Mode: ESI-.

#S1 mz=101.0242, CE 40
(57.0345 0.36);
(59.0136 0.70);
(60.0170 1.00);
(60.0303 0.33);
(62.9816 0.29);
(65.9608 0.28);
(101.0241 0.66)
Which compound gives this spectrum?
Ion formula C4H5O3-; adduct and structure open. A better scan would help confirm this. tR 5.6 min.

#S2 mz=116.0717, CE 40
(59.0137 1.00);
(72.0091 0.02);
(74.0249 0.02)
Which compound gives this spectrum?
Ion formula C5H10NO2-; adduct and structure open. tR 5.8 min.
Fragment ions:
  59.0137 C2H3O2- (loss of C3H7N)

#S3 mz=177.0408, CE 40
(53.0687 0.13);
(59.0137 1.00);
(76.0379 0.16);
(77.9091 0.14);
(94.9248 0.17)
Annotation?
Best ion formula, uncertain: C6H9O6-. A better scan would help confirm this. tR 5.9 min.
Fragment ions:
  59.0137 C2H3O2- (loss of C4H6O4)

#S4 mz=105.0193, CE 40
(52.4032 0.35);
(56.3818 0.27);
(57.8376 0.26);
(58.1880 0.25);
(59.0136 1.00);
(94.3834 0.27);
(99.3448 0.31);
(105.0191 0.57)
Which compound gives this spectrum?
Ion formula C3H5O4-; adduct and structure open. A better scan would help confirm this. tR 6.0 min.

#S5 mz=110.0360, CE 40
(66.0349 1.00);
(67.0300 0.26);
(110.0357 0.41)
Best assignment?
Likely formula C4H5N3O ([M-H]-, ion C4H4N3O-). tR 6.0 min.

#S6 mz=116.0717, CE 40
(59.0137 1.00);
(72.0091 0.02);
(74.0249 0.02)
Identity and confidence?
Ion formula C5H10NO2-; adduct and structure open. tR 6.0 min.
Fragment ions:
  59.0137 C2H3O2- (loss of C3H7N)

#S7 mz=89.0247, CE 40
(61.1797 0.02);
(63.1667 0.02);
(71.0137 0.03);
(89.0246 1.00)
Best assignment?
Ion formula C3H5O3-; adduct and structure open. A better scan would help confirm this. tR 6.1 min.

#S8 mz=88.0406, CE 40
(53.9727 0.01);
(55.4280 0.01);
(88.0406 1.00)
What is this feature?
Ion formula C3H6NO2-; adduct and structure open. May be an in-source fragment. tR 6.1 min.

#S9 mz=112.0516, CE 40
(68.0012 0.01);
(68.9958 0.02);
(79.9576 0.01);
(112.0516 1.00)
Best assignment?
Ion formula C4H6N3O-; adduct and structure open. A better scan would help confirm this. tR 6.1 min.

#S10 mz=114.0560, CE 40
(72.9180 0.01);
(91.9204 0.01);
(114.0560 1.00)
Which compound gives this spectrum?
Best ion formula, uncertain: C5H8NO2-. A better scan would help confirm this. tR 6.2 min.

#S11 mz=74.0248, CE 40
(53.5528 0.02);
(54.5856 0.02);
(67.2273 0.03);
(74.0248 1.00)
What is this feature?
Ion formula C2H4NO2-; adduct and structure open. May be an in-source fragment. tR 6.2 min.

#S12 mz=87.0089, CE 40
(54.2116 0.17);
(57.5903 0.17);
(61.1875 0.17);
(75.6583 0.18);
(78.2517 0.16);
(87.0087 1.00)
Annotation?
Ion formula C3H3O3-; adduct and structure open. May be an in-source fragment. tR 6.2 min.

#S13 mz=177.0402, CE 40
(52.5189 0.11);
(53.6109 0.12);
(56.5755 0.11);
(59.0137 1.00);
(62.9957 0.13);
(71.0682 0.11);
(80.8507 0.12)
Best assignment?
Ion formula C6H9O6-; adduct and structure open. tR 6.2 min.
Fragment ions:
  59.0137 C2H3O2- (loss of C4H6O4)

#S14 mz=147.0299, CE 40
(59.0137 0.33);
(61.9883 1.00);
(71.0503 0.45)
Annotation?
Best ion formula, uncertain: C5H7O5-. The spectrum may be mixed. tR 6.2 min.

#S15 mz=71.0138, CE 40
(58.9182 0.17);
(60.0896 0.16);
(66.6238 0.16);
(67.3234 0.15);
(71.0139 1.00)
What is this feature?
Ion formula C3H3O2-; adduct and structure open. A better scan would help confirm this. tR 6.3 min.

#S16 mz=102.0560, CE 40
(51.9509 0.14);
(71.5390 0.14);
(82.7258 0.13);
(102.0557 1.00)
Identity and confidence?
Ion formula C4H8NO2-; adduct and structure open. A better scan would help confirm this. The spectrum may be mixed. tR 6.3 min.

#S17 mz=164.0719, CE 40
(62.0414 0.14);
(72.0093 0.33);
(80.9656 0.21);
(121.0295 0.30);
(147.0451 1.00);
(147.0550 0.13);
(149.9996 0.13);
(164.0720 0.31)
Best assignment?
[M-H]- of C9H11NO2; probably Phenylalanine, NC(Cc1ccccc1)C(=O)O or a near isomer. tR 6.3 min.
Structure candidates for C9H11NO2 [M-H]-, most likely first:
  Phenylalanine, NC(Cc1ccccc1)C(=O)O, p=0.46
  something else, p=0.54
Fragment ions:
  164.0720 precursor
  147.0451 C9H7O2- (loss of NH3)
  121.0295 C7H5O2- (loss of C2H5N)
  72.0093 C2H2NO2- (loss of C7H8)

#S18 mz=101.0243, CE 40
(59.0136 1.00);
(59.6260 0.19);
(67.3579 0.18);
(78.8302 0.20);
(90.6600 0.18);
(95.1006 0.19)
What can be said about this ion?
Ion formula C4H5O3-; adduct and structure open. A better scan would help confirm this. tR 6.3 min.
Fragment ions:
  59.0136 C2H3O2- (loss of C2H2O)

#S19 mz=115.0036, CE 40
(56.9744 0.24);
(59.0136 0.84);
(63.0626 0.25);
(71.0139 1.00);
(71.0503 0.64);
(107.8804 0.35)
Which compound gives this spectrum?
Neutral losses: CO2 to 71.0139. By mass alone: 71.0139 C3H3O2-, 59.0136 C2H3O2-. The spectrum may be mixed. tR 6.3 min.

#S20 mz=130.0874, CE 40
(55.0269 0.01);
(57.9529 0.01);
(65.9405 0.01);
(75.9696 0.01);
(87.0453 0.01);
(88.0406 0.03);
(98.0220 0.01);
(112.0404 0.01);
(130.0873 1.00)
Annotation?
Ion formula C6H12NO2-; adduct and structure open. tR 6.3 min.

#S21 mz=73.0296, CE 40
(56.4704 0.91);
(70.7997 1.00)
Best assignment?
Ion formula C3H5O2-; adduct and structure open. May be an in-source fragment. Much of the strong signal is not assigned to this ion. tR 6.4 min.

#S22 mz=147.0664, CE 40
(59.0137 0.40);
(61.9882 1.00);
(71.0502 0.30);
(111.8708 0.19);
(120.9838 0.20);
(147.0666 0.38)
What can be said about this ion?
Ion formula C6H11O4-; adduct and structure open. Much of the strong signal is not assigned to this ion. The spectrum may be mixed. tR 6.4 min.

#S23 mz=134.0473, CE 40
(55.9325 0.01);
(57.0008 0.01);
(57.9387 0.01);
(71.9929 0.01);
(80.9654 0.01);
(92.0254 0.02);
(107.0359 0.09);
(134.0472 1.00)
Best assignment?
Ion formula C5H4N5-; adduct and structure open. A better scan would help confirm this. tR 6.6 min.
Fragment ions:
  134.0472 precursor
  107.0359 C4H3N4- (loss of HCN)
  92.0254 C4H2N3- (loss of CH2N2)

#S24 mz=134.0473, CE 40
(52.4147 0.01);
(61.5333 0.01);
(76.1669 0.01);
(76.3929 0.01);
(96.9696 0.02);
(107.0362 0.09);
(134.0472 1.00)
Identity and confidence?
Ion formula C5H4N5-; adduct and structure open. A better scan would help confirm this. tR 6.8 min.
Fragment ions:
  134.0472 precursor
  107.0362 C4H3N4- (loss of HCN)

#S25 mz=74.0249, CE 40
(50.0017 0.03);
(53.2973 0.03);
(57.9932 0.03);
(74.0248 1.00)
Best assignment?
Ion formula C2H4NO2-; adduct and structure open. May be an in-source fragment. tR 6.8 min.

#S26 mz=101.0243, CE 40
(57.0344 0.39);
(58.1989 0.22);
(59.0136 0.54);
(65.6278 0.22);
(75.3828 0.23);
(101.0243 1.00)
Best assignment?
Ion formula C4H5O3-; adduct and structure open. tR 6.8 min.
Fragment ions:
  101.0243 precursor
  59.0136 C2H3O2- (loss of C2H2O)
  57.0344 C3H5O- (loss of CO2)

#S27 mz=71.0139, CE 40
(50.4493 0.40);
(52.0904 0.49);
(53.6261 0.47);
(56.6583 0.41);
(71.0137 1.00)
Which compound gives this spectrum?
Ion formula C3H3O2-; adduct and structure open. May be an in-source fragment. The spectrum may be mixed. tR 6.9 min.

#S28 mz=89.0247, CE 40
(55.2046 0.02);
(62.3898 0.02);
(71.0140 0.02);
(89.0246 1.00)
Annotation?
Ion formula C3H5O3-; adduct and structure open. A better scan would help confirm this. tR 6.9 min.

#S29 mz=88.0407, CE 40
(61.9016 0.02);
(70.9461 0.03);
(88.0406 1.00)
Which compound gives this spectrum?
Ion formula C3H6NO2-; adduct and structure open. May be an in-source fragment. The spectrum may be mixed. tR 6.9 min.

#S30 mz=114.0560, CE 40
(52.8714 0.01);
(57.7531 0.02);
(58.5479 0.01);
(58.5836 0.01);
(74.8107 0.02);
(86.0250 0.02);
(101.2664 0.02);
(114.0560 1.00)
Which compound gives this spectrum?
Ion formula C5H8NO2-; adduct and structure open. A better scan would help confirm this. tR 7.0 min.

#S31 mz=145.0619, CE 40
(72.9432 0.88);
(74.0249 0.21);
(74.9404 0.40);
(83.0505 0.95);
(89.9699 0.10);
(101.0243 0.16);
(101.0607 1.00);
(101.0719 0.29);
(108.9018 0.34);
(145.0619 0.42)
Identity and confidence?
Likely formula C5H10N2O3 ([M-H]-, ion C5H9N2O3-). The spectrum may be mixed. tR 7.0 min.

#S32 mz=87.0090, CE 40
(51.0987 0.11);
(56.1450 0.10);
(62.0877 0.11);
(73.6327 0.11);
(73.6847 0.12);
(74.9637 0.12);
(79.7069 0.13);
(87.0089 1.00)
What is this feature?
Best ion formula, uncertain: C3H3O3-. A better scan would help confirm this. tR 7.0 min.

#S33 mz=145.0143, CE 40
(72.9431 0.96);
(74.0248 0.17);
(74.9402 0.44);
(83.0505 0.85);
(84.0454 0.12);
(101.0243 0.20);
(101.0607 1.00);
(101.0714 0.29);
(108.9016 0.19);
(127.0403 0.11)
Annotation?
Ion formula C5H5O5-; adduct and structure open. Much of the strong signal is not assigned to this ion. The spectrum may be mixed. tR 7.0 min.

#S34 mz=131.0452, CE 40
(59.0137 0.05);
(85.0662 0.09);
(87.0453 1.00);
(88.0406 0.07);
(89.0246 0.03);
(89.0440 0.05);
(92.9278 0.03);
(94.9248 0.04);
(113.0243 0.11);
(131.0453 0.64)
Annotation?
By mass alone: 88.0406 C3H6NO2-, 87.0453 C4H7O2-, 59.0137 C2H3O2-. The spectrum may be mixed. tR 7.1 min.

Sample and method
Source: Homo sapiens
Mass spectrometer: Thermo Q Exactive Plus Orbitrap
Study design: Metabolomics of myeloid cells isolated from glioblastoma patients, comparing tumor-infiltrating cells with peripheral blood cells. The study examines the creatine pathway in tumor-associated myeloid cells.
Material: peripheral blood myeloid cells
Clinical group: glioblastoma
Sample: chromatography: HILIC; Water''s Xbridge amide (100 x 3mm, 3.5 um); treatment: PBMC
Data set: Title: Myeloid cell-derived creatine in the hypoxic niche promotes glioblastoma growth
Accession: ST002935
